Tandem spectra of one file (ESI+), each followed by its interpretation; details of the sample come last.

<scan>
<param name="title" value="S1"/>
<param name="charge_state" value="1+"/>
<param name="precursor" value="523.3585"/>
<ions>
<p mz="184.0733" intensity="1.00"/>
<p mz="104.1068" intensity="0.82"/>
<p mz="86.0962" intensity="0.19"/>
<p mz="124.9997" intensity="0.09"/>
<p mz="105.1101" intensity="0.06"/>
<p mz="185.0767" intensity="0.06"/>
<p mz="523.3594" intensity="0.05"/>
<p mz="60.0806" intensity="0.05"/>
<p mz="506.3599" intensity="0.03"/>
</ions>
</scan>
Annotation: Composition C26H53NO7P+; not identified further. Likely class: Glycerophospholipids. What was isolated is the M+1 isotope of that ion. RT = 8.3 min Collision energy 35.

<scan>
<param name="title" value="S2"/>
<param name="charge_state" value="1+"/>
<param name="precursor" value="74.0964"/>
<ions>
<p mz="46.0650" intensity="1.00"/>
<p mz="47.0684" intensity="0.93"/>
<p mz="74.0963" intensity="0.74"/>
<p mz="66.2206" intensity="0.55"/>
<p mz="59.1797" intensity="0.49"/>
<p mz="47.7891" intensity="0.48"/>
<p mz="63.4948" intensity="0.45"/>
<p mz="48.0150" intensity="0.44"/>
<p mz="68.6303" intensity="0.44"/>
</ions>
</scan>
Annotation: Composition C4H12N+; not identified further. May be an in-source fragment. Much of the strong signal is not assigned to this ion. RT = 8.3 min Collision energy 35.

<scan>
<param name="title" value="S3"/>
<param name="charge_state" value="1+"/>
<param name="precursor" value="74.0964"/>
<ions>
<p mz="74.0963" intensity="1.00" ann="C4H12N+ precursor"/>
<p mz="46.0650" intensity="0.19" ann="C2H8N+"/>
<p mz="44.0494" intensity="0.01" ann="C2H6N+"/>
<p mz="53.0133" intensity="0.01"/>
</ions>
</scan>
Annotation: Composition C4H12N+; not identified further. Likely class: Organonitrogen compounds. May be an in-source fragment. RT = 8.3 min Collision energy 35.

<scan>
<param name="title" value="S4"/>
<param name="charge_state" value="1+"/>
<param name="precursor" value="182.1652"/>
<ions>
<p mz="139.1227" intensity="1.00" ann="C8H15N2+"/>
<p mz="182.1650" intensity="0.49" ann="C10H20N3+ precursor"/>
<p mz="44.0493" intensity="0.37" ann="C2H6N+"/>
<p mz="83.0601" intensity="0.35" ann="C4H7N2+"/>
<p mz="123.0916" intensity="0.20" ann="C7H11N2+"/>
<p mz="98.9752" intensity="0.15"/>
<p mz="64.9271" intensity="0.13"/>
<p mz="140.9906" intensity="0.12"/>
<p mz="81.9536" intensity="0.12"/>
<p mz="57.0697" intensity="0.11" ann="C4H9+"/>
<p mz="124.0993" intensity="0.10"/>
<p mz="116.9859" intensity="0.09"/>
<p mz="165.1383" intensity="0.09" ann="C10H17N2+"/>
<p mz="155.8414" intensity="0.06"/>
<p mz="40.0535" intensity="0.06"/>
<p mz="119.8728" intensity="0.06"/>
<p mz="81.0698" intensity="0.06" ann="C6H9+"/>
<p mz="56.9646" intensity="0.06"/>
<p mz="69.8799" intensity="0.06"/>
</ions>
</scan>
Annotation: Ion formula probably C10H20N3+. RT = 8.3 min Collision energy 35.

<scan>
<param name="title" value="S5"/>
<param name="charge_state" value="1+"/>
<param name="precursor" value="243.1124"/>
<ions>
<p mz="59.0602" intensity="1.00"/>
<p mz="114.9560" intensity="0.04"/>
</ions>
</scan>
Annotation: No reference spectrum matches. Candidate ion formulas, none certain: C14H15N2O2+ (57% of fragment height). By mass alone: 59.0602 C2H7N2+. RT = 8.2 min Collision energy 35.

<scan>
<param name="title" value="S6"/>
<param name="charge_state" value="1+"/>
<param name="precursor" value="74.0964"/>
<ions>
<p mz="74.0962" intensity="1.00" ann="C4H12N+ precursor"/>
<p mz="46.0650" intensity="0.18" ann="C2H8N+"/>
<p mz="44.0493" intensity="0.01" ann="C2H6N+"/>
<p mz="53.0133" intensity="0.01"/>
</ions>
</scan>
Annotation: Composition C4H12N+; not identified further. Likely class: Organonitrogen compounds. May be an in-source fragment. RT = 8.2 min Collision energy 35.

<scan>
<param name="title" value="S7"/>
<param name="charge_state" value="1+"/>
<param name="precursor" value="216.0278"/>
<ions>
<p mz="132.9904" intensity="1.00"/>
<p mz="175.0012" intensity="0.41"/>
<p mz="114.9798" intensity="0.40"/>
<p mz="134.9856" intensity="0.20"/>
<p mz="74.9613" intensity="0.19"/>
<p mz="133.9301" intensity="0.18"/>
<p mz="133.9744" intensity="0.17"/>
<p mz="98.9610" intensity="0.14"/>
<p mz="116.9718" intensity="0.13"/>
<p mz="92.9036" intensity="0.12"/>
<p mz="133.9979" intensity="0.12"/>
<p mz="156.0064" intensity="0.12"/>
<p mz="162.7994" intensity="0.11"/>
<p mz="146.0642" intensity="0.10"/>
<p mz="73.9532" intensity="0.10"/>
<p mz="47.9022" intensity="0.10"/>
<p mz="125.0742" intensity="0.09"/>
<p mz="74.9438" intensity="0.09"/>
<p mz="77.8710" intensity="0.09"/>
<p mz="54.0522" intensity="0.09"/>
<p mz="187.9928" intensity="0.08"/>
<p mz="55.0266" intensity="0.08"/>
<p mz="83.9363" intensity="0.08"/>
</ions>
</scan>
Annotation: Likely inorganic or metal-containing ion. RT = 8.3 min Collision energy 35.

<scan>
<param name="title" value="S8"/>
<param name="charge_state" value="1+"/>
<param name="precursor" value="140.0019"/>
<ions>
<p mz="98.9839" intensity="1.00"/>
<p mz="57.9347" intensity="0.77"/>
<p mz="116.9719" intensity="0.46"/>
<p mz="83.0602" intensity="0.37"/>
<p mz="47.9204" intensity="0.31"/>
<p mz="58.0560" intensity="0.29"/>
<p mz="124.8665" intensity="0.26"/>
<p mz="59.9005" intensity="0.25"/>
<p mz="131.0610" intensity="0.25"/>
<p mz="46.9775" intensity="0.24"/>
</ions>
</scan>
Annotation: Likely inorganic or metal-containing ion. RT = 8.3 min Collision energy 35.

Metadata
Organism: Homo sapiens
Instrument: Thermo Orbitrap Fusion Lumos Tribrid
Sample: method: HILIC positive mode; treatment: untreated control; health: leukemia, short-term responder to CD19 CAR T therapy; material: CAR-T cells; outcome: Short term responders
Data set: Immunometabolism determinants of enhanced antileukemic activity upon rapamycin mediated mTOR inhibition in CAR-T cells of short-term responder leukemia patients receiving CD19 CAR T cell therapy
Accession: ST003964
